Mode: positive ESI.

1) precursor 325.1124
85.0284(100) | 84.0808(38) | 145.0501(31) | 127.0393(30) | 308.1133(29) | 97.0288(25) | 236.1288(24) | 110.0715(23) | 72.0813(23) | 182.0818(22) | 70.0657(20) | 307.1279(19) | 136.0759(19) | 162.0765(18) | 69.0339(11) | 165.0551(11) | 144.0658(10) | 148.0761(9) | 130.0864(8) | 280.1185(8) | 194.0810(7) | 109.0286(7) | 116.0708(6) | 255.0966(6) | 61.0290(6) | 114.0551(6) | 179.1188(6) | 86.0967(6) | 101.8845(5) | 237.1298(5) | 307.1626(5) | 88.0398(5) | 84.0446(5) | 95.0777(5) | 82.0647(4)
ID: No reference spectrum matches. No confident formula. Mass differences fit C6H12O6 to 145.0501. Fragments with one fitting formula: 144.0658 C6H10NO3+, 130.0864 C6H12NO2+, 127.0393 C6H7O3+, 116.0708 C5H10NO2+, 114.0551 C5H8NO2+, 110.0715 C5H8N3+, 109.0286 C6H5O2+, 97.0288 C5H5O2+, 86.0967 C5H12N+, 85.0284 C4H5O2+, 84.0808 C5H10N+, 69.0339 C4H5O+. RT 0.4 min.

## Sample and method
Organism or sample type: Rattus
MS platform: Q Exactive
Study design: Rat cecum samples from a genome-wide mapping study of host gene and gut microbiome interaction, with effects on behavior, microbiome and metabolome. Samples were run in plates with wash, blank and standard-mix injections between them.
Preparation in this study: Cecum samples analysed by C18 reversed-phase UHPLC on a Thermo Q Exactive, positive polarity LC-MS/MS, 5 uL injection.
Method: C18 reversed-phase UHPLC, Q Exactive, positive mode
Material: cecum
Data set: SEED - Rat Cecum
